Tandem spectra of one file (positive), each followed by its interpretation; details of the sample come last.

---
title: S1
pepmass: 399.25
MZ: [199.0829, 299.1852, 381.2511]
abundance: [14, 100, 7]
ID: Unknown. RT 20.2 min.

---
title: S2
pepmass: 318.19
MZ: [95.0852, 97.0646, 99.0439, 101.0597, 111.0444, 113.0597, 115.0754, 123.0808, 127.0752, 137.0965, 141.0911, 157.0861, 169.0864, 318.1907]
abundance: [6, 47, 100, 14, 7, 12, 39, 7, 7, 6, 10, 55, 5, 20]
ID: Low-mass fragments fit 157.0861 C8H13O3+, 141.0911 C8H13O2+, 137.0965 C9H13O+, 127.0752 C7H11O2+, 123.0808 C8H11O+, 115.0754 C6H11O2+, 113.0597 C6H9O2+, 111.0444 C6H7O2+, 101.0597 C5H9O2+, 99.0439 C5H7O2+, 97.0646 C6H9O+, 95.0852 C7H11+. RT 20.2 min.

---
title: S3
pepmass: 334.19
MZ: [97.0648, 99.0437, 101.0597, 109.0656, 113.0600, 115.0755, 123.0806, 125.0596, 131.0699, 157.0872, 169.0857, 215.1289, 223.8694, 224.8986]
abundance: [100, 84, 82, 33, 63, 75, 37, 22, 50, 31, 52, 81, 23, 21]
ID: Low-mass fragments fit 131.0699 C6H11O3+, 125.0596 C7H9O2+, 123.0806 C8H11O+, 115.0755 C6H11O2+, 113.0600 C6H9O2+, 101.0597 C5H9O2+, 99.0437 C5H7O2+, 97.0648 C6H9O+. RT 20.3 min.

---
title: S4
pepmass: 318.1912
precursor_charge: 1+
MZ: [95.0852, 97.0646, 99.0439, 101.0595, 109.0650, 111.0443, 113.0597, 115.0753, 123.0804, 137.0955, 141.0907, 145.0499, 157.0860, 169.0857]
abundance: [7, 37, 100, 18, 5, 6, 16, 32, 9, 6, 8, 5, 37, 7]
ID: Low-mass fragments fit 157.0860 C8H13O3+, 141.0907 C8H13O2+, 123.0804 C8H11O+, 115.0753 C6H11O2+, 113.0597 C6H9O2+, 111.0443 C6H7O2+, 101.0595 C5H9O2+, 99.0439 C5H7O2+, 97.0646 C6H9O+, 95.0852 C7H11+. RT 20.4 min.

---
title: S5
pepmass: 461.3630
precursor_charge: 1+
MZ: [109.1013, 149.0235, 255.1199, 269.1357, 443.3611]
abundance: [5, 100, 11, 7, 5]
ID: Low-mass fragments fit 109.1013 C8H13+. RT 20.4 min.

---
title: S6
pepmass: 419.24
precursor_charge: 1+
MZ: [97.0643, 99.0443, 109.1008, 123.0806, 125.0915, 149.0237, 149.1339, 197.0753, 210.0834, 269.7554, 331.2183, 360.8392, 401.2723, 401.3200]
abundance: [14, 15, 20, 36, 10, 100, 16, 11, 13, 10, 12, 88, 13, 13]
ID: Low-mass fragments fit 123.0806 C8H11O+, 109.1008 C8H13+, 99.0443 C5H7O2+. RT 20.4 min.

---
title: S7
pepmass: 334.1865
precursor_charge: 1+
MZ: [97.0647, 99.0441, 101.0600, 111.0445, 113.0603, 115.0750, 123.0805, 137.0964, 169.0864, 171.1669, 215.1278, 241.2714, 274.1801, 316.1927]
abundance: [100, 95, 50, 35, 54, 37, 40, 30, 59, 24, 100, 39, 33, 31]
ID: Low-mass fragments fit 169.0864 C9H13O3+, 137.0964 C9H13O+, 123.0805 C8H11O+, 115.0750 C6H11O2+, 111.0445 C6H7O2+, 101.0600 C5H9O2+, 99.0441 C5H7O2+, 97.0647 C6H9O+. RT 20.5 min.

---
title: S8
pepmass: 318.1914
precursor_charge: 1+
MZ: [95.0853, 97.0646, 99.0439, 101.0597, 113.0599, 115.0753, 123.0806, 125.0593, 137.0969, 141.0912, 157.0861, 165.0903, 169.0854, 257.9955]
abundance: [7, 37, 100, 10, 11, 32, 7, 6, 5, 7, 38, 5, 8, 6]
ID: Low-mass fragments fit 157.0861 C8H13O3+, 141.0912 C8H13O2+, 125.0593 C7H9O2+, 123.0806 C8H11O+, 115.0753 C6H11O2+, 113.0599 C6H9O2+, 101.0597 C5H9O2+, 99.0439 C5H7O2+, 97.0646 C6H9O+, 95.0853 C7H11+. RT 20.6 min.

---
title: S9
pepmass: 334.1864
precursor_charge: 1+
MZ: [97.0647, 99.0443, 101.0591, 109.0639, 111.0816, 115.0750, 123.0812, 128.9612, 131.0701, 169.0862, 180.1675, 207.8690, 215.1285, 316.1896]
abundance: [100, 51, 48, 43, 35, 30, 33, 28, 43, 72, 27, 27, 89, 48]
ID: Low-mass fragments fit 169.0862 C9H13O3+, 131.0701 C6H11O3+, 115.0750 C6H11O2+, 99.0443 C5H7O2+, 97.0647 C6H9O+. RT 20.7 min.

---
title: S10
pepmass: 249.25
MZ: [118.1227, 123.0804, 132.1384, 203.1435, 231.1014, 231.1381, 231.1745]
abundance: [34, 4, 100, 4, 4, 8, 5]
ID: No confident match or formula. RT 20.8 min.

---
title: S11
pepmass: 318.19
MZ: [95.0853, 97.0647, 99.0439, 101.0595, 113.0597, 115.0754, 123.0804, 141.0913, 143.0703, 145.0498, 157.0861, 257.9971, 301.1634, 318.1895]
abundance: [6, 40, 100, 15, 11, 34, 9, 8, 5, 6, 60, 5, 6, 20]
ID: Low-mass fragments fit 157.0861 C8H13O3+, 145.0498 C6H9O4+, 143.0703 C7H11O3+, 141.0913 C8H13O2+, 123.0804 C8H11O+, 115.0754 C6H11O2+, 113.0597 C6H9O2+, 101.0595 C5H9O2+, 99.0439 C5H7O2+, 97.0647 C6H9O+, 95.0853 C7H11+. RT 20.8 min.

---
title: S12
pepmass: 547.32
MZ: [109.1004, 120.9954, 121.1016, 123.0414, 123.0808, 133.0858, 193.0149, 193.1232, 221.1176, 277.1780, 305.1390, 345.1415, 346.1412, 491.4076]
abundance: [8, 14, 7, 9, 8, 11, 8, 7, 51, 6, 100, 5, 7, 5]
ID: Low-mass fragments fit 133.0858 C6H13O3+, 123.0808 C8H11O+, 121.1016 C9H13+. RT 20.8 min.

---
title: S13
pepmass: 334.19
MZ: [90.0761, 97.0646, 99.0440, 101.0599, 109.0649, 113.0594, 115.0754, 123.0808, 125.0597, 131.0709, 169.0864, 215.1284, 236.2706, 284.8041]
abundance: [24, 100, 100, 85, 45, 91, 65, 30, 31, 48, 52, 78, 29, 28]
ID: Low-mass fragments fit 169.0864 C9H13O3+, 125.0597 C7H9O2+, 123.0808 C8H11O+, 115.0754 C6H11O2+, 113.0594 C6H9O2+, 109.0649 C7H9O+, 101.0599 C5H9O2+, 99.0440 C5H7O2+, 97.0646 C6H9O+. RT 20.9 min.

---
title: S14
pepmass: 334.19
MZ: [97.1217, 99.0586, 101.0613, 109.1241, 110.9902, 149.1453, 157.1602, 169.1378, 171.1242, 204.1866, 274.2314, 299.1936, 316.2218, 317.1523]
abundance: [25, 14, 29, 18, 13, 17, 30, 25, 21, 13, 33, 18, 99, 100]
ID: Low-mass fragments fit 171.1242 C7H15N4O+. RT 20.9 min.

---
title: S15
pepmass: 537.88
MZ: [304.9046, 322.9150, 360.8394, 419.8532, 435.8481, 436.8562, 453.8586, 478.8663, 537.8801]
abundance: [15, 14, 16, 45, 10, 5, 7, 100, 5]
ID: Reads as inorganic or metal-containing ion. (p = 0.80). RT 21.0 min.

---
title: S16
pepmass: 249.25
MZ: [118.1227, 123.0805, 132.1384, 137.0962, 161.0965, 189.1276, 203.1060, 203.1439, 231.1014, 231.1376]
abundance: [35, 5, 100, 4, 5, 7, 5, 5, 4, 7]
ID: Unassigned. RT 21.1 min.

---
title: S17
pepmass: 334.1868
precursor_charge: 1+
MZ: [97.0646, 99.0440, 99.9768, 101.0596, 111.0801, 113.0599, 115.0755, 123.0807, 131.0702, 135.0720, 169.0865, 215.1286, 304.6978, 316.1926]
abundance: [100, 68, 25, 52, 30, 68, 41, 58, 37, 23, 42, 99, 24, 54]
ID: Low-mass fragments fit 131.0702 C6H11O3+, 123.0807 C8H11O+, 115.0755 C6H11O2+, 113.0599 C6H9O2+, 111.0801 C7H11O+, 101.0596 C5H9O2+, 99.0440 C5H7O2+, 97.0646 C6H9O+. RT 21.1 min.

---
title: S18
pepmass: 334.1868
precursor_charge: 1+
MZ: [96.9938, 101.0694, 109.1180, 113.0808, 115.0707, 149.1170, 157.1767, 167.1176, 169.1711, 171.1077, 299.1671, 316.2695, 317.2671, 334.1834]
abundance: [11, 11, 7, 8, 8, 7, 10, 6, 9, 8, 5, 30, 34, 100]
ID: Low-mass fragments fit 167.1176 C9H15N2O+, 149.1170 C7H17O3+. RT 21.1 min.

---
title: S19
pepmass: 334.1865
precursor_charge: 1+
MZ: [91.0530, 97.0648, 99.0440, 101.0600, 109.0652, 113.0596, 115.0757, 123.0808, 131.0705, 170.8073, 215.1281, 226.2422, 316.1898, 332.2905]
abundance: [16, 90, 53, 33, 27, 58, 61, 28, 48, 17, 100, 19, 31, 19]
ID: Low-mass fragments fit 131.0705 C6H11O3+, 123.0808 C8H11O+, 115.0757 C6H11O2+, 113.0596 C6H9O2+, 109.0652 C7H9O+, 101.0600 C5H9O2+, 99.0440 C5H7O2+, 97.0648 C6H9O+. RT 21.3 min.

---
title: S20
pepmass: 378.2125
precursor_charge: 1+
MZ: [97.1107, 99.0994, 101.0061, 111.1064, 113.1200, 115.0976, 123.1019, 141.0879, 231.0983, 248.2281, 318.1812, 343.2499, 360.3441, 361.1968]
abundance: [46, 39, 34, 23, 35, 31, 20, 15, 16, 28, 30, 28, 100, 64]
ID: Low-mass fragments fit 115.0976 C4H11N4+. RT 21.5 min.

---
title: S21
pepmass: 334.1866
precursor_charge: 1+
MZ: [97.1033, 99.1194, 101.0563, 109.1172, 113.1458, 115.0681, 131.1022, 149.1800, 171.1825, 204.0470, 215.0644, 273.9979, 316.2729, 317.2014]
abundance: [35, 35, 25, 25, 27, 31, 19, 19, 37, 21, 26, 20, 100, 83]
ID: Unassigned. RT 21.5 min.

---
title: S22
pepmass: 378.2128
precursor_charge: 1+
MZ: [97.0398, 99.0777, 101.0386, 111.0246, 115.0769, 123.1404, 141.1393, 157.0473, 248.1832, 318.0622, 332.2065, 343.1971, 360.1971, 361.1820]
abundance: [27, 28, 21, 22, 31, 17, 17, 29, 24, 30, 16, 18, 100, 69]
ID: Low-mass fragments fit 101.0386 C8H5+, 97.0398 C4H5N2O+. RT 21.6 min.

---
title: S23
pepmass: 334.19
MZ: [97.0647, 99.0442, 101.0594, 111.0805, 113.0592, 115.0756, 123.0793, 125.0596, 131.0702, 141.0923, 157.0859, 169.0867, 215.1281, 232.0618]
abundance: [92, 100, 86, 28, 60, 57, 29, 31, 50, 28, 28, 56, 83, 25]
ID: Low-mass fragments fit 157.0859 C8H13O3+, 131.0702 C6H11O3+, 125.0596 C7H9O2+, 115.0756 C6H11O2+, 111.0805 C7H11O+, 101.0594 C5H9O2+, 99.0442 C5H7O2+, 97.0647 C6H9O+. RT 21.7 min.

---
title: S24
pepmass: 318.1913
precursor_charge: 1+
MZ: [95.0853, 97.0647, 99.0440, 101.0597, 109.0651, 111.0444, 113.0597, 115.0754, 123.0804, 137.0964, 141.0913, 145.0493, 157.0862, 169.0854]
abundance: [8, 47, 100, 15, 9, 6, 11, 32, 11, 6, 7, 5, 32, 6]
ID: Low-mass fragments fit 157.0862 C8H13O3+, 145.0493 C6H9O4+, 141.0913 C8H13O2+, 137.0964 C9H13O+, 123.0804 C8H11O+, 115.0754 C6H11O2+, 113.0597 C6H9O2+, 111.0444 C6H7O2+, 109.0651 C7H9O+, 101.0597 C5H9O2+, 99.0440 C5H7O2+, 97.0647 C6H9O+, 95.0853 C7H11+. RT 21.7 min.

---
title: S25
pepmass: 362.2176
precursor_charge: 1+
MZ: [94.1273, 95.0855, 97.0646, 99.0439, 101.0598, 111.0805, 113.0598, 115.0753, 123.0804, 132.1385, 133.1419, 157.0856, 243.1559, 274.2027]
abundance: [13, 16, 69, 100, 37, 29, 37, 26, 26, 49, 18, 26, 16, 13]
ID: Low-mass fragments fit 157.0856 C8H13O3+, 132.1385 C7H18NO+, 123.0804 C8H11O+, 115.0753 C6H11O2+, 113.0598 C6H9O2+, 111.0805 C7H11O+, 101.0598 C5H9O2+, 99.0439 C5H7O2+, 97.0646 C6H9O+, 95.0855 C7H11+. RT 21.8 min.

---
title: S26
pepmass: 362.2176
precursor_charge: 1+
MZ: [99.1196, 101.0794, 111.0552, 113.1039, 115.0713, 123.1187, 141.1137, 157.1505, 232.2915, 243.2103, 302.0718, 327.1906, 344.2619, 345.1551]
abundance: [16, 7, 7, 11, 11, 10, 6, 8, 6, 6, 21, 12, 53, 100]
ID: Low-mass fragments fit 141.1137 C6H13N4+, 111.0552 C5H7N2O+. RT 21.8 min.

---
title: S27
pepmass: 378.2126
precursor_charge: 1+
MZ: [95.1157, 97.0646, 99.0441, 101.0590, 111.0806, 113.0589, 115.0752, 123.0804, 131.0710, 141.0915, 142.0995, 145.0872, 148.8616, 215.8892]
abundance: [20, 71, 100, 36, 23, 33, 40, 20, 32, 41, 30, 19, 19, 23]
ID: Low-mass fragments fit 141.0915 C8H13O2+, 123.0804 C8H11O+, 115.0752 C6H11O2+, 111.0806 C7H11O+, 99.0441 C5H7O2+, 97.0646 C6H9O+. RT 21.9 min.

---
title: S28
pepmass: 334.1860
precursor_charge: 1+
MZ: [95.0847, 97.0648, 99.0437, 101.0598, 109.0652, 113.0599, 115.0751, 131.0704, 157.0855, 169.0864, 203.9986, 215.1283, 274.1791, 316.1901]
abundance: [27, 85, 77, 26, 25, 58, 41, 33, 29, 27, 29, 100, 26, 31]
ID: Low-mass fragments fit 169.0864 C9H13O3+, 131.0704 C6H11O3+, 115.0751 C6H11O2+, 113.0599 C6H9O2+, 109.0652 C7H9O+, 101.0598 C5H9O2+, 99.0437 C5H7O2+, 97.0648 C6H9O+. RT 21.9 min.

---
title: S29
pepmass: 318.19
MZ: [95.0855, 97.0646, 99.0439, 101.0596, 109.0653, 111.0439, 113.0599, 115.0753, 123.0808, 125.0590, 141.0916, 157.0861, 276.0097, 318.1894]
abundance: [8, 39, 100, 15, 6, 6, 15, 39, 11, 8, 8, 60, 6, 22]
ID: Low-mass fragments fit 157.0861 C8H13O3+, 123.0808 C8H11O+, 115.0753 C6H11O2+, 113.0599 C6H9O2+, 111.0439 C6H7O2+, 101.0596 C5H9O2+, 99.0439 C5H7O2+, 97.0646 C6H9O+, 95.0855 C7H11+. RT 21.9 min.

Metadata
Mass spectrometer: LTQ Velos ETD
Method: LC-MS/MS lipidomics, positive mode
Run type: blank
Study: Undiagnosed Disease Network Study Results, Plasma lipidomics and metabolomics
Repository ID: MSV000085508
